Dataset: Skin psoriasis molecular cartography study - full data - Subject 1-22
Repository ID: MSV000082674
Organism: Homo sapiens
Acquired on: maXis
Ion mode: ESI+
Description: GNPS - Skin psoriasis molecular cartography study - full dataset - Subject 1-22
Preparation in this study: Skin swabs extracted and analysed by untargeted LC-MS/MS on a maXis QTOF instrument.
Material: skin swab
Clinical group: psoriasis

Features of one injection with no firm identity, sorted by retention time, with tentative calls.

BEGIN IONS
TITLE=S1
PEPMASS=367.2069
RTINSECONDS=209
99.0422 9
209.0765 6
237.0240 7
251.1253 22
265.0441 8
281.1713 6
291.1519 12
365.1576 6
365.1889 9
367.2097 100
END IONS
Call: Ion formula probably C18H32NaO6+. A better scan would help confirm this.

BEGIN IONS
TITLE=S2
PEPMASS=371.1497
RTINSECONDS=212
167.0691 100 C9H11O3+
175.0741 13 C11H11O2+
187.0789 17
199.0759 12 C13H11O2+
217.0831 9
281.1147 9 C18H17O3+ (loss of C3H6O3)
309.1067 9
341.1358 54 C20H21O5+ (loss of CH2O)
351.1743 10
371.1511 13 C21H23O6+ precursor
END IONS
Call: Ion formula probably C21H23O6+.

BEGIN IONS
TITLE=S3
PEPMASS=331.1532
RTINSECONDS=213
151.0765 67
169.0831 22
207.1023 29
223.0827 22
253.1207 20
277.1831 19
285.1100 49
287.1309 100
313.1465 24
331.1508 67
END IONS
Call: C19H23O5+; most likely C19H22O5 as [M+H]+. No structure assigned. Some main peaks are unassigned, so the spectrum may be mixed.

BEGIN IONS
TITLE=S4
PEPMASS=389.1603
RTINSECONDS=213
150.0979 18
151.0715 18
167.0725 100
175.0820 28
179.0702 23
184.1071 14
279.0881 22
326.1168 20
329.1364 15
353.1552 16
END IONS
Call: Ion formula C21H25O7+; adduct and structure open. A better scan would help confirm this. Some main peaks are unassigned, so the spectrum may be mixed.

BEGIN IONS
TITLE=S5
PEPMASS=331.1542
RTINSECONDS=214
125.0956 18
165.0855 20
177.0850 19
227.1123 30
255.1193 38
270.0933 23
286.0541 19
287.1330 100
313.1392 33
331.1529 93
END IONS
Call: Ion formula C19H23O5+; adduct and structure open. A better scan would help confirm this. Some main peaks are unassigned, so the spectrum may be mixed.

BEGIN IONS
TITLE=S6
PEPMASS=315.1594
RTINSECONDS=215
145.0701 9
211.0738 43 C14H11O2+
223.0727 11
237.0868 8
241.0858 15 C15H13O3+ (loss of C4H10O)
253.1252 9
279.1363 100 C19H19O2+ (loss of 2 H2O)
280.1399 21
297.1475 38 C19H21O3+ (loss of H2O)
298.1427 9
END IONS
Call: C19H23O4+; most likely C19H22O4 as [M+H]+. No structure assigned. A better scan would help confirm this.

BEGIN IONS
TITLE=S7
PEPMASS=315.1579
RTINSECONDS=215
131.0484 5 C9H7O+
211.0741 37 C14H11O2+
225.0873 13
237.0936 11
241.0868 10 C15H13O3+ (loss of C4H10O)
253.1267 6
279.1362 100 C19H19O2+ (loss of 2 H2O)
280.1407 21
297.1475 34 C19H21O3+ (loss of H2O)
298.1485 6
END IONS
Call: C19H23O4+; most likely C19H22O4 as [M+H]+. No structure assigned. A better scan would help confirm this.

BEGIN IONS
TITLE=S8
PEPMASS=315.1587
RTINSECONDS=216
199.0724 8
211.0726 39
225.0923 27 C15H13O2+ (loss of C4H10O2)
226.0980 8
237.0937 16
241.0884 15
279.1371 100 C19H19O2+ (loss of 2 H2O)
280.1390 21
297.1487 22 C19H21O3+ (loss of H2O)
298.1480 6
END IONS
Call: C19H23O4+; most likely C19H22O4 as [M+H]+. No structure assigned. A better scan would help confirm this.

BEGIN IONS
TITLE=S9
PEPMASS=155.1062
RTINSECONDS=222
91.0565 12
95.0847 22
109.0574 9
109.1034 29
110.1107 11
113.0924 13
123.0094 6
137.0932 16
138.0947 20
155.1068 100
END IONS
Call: Ion formula C9H15O2+; adduct and structure open.

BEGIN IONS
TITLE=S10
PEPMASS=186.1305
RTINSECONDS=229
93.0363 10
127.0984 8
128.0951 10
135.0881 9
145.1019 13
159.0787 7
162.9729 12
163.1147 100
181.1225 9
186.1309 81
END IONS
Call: No confident match or formula.

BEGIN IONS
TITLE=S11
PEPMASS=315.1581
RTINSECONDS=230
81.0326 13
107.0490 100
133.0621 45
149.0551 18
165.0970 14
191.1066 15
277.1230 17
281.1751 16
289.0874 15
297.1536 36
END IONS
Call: C19H23O4+; most likely C19H22O4 as [M+H]+. No structure assigned. Some main peaks are unassigned, so the spectrum may be mixed.

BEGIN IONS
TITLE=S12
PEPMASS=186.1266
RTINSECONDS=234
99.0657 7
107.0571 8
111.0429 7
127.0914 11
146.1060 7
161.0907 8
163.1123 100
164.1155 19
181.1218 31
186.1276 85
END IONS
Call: No annotation.

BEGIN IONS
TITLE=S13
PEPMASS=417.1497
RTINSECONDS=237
151.0806 32
167.0691 50 C9H11O3+
177.0490 30
181.0487 100 C9H9O4+
191.0701 86 C11H11O3+
235.0723 35 C14H12NaO2+
235.1292 35 C12H20NaO3+
265.1065 40
321.1100 32
399.2328 38
END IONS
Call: Ion formula probably C20H26NaO8+. A better scan would help confirm this.

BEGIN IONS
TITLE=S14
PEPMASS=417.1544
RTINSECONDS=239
167.0703 28 C9H11O3+
168.0725 13
177.0546 13 C10H9O3+
180.0883 13
181.0536 94
191.0701 100 C11H11O3+
235.0946 26 C13H15O4+
263.0904 21 C14H15O5+
265.1092 13
417.1585 23 C22H25O8+ precursor
END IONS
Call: Ion formula probably C22H25O8+. Possibly formed in the source.

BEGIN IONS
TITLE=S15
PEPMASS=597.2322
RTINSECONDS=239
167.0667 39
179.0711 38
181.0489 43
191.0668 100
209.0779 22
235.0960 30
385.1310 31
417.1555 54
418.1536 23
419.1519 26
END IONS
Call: Ion formula probably C32H37O11+.
